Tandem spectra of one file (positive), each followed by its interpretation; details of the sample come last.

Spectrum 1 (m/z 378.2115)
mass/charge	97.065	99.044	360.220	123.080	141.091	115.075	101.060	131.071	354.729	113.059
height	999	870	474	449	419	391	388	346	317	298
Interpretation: Low-mass fragments fit 131.071 C6H11O3+. No confident formula. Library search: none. Elutes at 0.3 min.

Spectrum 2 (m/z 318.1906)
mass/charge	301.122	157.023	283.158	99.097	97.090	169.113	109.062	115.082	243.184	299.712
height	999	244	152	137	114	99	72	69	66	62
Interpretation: The ion is C15H28NO6+. A better scan would help confirm this. Much of the strong signal is not assigned to this ion. Elutes at 0.3 min.

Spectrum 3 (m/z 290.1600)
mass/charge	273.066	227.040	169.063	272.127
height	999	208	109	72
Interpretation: The ion is C13H24NO6+. A better scan would help confirm this. Much of the strong signal is not assigned to this ion. Elutes at 0.4 min.

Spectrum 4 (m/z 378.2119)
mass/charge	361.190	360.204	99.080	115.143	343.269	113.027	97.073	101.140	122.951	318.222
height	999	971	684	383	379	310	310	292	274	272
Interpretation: Ion formula probably C17H32NO8+. A better scan would help confirm this. Elutes at 0.5 min.

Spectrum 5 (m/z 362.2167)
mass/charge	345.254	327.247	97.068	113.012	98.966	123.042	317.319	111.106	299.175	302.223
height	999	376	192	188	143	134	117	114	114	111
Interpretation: The ion is C17H32NO7+. A better scan would help confirm this. Much of the strong signal is not assigned to this ion. Elutes at 0.6 min.

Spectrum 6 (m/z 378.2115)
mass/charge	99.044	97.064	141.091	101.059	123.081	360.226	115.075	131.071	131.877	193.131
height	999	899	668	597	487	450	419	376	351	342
ion	C5H7O2+	C6H9O+	C8H13O2+	C5H9O2+	C8H11O+	-	C6H11O2+	C6H11O3+	-	-
Interpretation: Ion formula probably C17H32NO8+. A better scan would help confirm this. Elutes at 0.6 min.

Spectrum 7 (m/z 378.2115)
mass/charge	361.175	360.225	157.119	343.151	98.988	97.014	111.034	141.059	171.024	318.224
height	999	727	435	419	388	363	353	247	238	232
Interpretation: Ion formula probably C17H32NO8+. A better scan would help confirm this. Much of the strong signal is not assigned to this ion. Elutes at 0.7 min.

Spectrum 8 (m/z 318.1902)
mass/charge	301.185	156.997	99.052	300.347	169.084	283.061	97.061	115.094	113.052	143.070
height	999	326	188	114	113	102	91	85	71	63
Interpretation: The ion is C15H28NO6+. A better scan would help confirm this. Elutes at 0.7 min.

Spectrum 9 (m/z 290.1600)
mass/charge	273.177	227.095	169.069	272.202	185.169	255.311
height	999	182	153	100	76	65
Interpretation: The ion is C13H24NO6+. A better scan would help confirm this. Much of the strong signal is not assigned to this ion. Elutes at 0.8 min.

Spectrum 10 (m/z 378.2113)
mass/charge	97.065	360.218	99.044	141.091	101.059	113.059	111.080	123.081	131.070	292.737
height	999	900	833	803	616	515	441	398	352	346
ion	C6H9O+	-	C5H7O2+	C8H13O2+	C5H9O2+	C6H9O2+	C7H11O+	C8H11O+	C6H11O3+	-
Interpretation: Ion formula probably C17H32NO8+. This spectrum alone may not be enough to confirm it. Elutes at 0.9 min.

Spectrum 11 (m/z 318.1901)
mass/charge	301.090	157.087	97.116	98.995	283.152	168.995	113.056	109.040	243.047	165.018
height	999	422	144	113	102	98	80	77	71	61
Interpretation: The ion is C15H28NO6+. A better scan would help confirm this. Much of the strong signal is not assigned to this ion. Elutes at 0.9 min.

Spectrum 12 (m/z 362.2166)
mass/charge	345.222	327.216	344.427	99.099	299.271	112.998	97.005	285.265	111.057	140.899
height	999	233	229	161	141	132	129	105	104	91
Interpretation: The ion is C17H32NO7+. A better scan would help confirm this. Much of the strong signal is not assigned to this ion. Elutes at 1.0 min.

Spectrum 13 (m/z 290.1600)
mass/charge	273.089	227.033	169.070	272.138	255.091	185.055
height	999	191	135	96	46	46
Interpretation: The ion is C13H24NO6+. A better scan would help confirm this. Much of the strong signal is not assigned to this ion. Elutes at 1.0 min.

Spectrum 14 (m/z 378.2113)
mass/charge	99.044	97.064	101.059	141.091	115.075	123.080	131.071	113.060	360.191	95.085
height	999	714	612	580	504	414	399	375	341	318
ion	C5H7O2+	C6H9O+	C5H9O2+	C8H13O2+	C6H11O2+	C8H11O+	C6H11O3+	C6H9O2+	-	C7H11+
Interpretation: The ion is C17H32NO8+. A better scan would help confirm this. Elutes at 1.1 min.

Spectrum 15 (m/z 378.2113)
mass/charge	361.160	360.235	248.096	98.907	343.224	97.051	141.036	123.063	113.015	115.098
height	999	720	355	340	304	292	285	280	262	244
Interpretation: The ion is C17H32NO8+. A better scan would help confirm this. Much of the strong signal is not assigned to this ion. Elutes at 1.1 min.

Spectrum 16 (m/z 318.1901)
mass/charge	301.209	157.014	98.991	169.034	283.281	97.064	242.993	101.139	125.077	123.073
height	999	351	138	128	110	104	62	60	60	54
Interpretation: The ion is C15H28NO6+. A better scan would help confirm this. Much of the strong signal is not assigned to this ion. Elutes at 1.1 min.

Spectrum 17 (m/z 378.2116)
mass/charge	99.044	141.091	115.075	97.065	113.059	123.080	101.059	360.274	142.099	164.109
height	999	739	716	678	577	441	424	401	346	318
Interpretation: Ranked ion formulas (unconfirmed): C17H32NO8+ (score 0.35, explains 59%). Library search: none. Elutes at 1.3 min.

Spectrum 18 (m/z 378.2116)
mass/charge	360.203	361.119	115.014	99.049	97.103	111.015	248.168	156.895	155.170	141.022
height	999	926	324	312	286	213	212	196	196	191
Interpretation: Ion formula probably C17H32NO8+. A better scan would help confirm this. Much of the strong signal is not assigned to this ion. Elutes at 1.3 min.

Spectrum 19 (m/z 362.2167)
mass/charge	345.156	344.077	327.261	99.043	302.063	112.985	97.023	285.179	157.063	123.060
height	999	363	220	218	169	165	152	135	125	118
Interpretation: The ion is C17H32NO7+. A better scan would help confirm this. Much of the strong signal is not assigned to this ion. Elutes at 1.4 min.

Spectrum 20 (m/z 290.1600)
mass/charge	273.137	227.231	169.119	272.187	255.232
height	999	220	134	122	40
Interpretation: The ion is C13H24NO6+. A better scan would help confirm this. Elutes at 1.5 min.

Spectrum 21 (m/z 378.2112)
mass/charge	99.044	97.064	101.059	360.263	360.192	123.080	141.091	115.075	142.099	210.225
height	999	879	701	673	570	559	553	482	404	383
ion	C5H7O2+	C6H9O+	C5H9O2+	-	-	C8H11O+	C8H13O2+	C6H11O2+	-	-
Interpretation: Ion formula probably C17H32NO8+. A better scan would help confirm this. Elutes at 1.5 min.

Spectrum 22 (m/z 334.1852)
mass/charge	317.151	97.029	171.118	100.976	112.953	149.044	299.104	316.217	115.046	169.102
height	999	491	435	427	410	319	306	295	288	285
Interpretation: Low-mass fragments fit 171.118 C13H15+, 169.102 C13H13+, 97.029 C5H5O2+. No confident formula. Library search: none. Elutes at 1.5 min.

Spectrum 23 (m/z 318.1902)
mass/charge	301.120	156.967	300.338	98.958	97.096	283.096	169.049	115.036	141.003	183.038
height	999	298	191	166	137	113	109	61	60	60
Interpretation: The ion is C15H28NO6+. A better scan would help confirm this. Much of the strong signal is not assigned to this ion. Elutes at 1.6 min.

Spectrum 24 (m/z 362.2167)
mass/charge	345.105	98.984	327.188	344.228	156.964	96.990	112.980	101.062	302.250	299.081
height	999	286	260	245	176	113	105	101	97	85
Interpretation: The ion is C17H32NO7+. A better scan would help confirm this. Much of the strong signal is not assigned to this ion. Elutes at 1.6 min.

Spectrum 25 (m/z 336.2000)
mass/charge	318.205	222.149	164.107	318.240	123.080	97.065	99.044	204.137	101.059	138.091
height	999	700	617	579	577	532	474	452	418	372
ion	-	C13H20NO2+	C10H14NO+	-	C8H11O+	C6H9O+	C5H7O2+	C13H18NO+	C5H9O2+	C8H12NO+
Interpretation: Ion formula probably C15H30NO7+. This ion alone may not settle the call. Elutes at 1.7 min.

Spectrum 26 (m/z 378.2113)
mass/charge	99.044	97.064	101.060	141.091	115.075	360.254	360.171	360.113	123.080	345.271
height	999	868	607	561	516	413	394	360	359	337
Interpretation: Ranked ion formulas (unconfirmed): C17H32NO8+ (score 0.20, explains 60%). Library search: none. Elutes at 1.7 min.

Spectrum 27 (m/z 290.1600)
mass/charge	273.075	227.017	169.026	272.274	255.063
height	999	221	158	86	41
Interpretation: The ion is C13H24NO6+. A better scan would help confirm this. Much of the strong signal is not assigned to this ion. Elutes at 1.9 min.

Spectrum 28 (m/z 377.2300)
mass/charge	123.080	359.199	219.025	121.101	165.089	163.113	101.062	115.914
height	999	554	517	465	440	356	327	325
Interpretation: Ion formula probably C22H33O5+. A better scan would help confirm this. Elutes at 1.9 min.

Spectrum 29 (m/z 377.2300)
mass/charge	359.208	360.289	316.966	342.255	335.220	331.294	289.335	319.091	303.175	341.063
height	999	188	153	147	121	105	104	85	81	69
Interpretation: Ion formula probably C22H33O5+. A better scan would help confirm this. Much of the strong signal is not assigned to this ion. Elutes at 1.9 min.

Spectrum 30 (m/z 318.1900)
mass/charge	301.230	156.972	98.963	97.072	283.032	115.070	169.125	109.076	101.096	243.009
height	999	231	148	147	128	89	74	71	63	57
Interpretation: The ion is C15H28NO6+. A better scan would help confirm this. Much of the strong signal is not assigned to this ion. Elutes at 2.0 min.

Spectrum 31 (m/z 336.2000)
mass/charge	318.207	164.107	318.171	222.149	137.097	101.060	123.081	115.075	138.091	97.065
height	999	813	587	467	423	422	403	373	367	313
ion	-	C10H14NO+	-	C13H20NO2+	C9H13O+	C5H9O2+	C8H11O+	C6H11O2+	C8H12NO+	C6H9O+
Interpretation: Ion formula probably C15H30NO7+. This ion alone may not settle the call. Elutes at 2.0 min.

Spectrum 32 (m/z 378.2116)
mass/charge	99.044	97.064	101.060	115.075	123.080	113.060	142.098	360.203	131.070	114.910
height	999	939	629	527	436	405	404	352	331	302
ion	C5H7O2+	C6H9O+	C5H9O2+	C6H11O2+	C8H11O+	C6H9O2+	-	C17H30NO7+ (loss of H2O)	C6H11O3+	-
Interpretation: Ion formula probably C17H32NO8+. This spectrum alone may not be enough to confirm it. Elutes at 2.0 min.

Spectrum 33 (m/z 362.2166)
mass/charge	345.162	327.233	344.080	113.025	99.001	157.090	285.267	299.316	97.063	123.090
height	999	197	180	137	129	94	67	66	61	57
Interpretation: The ion is C17H32NO7+. A better scan would help confirm this. Much of the strong signal is not assigned to this ion. Elutes at 2.1 min.

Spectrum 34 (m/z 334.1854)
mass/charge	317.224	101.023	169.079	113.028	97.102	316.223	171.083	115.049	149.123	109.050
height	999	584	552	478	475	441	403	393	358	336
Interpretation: The ion is C15H28NO7+. A better scan would help confirm this. Much of the strong signal is not assigned to this ion. Elutes at 2.1 min.

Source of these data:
Mass spectrometer: LTQ Velos ETD
This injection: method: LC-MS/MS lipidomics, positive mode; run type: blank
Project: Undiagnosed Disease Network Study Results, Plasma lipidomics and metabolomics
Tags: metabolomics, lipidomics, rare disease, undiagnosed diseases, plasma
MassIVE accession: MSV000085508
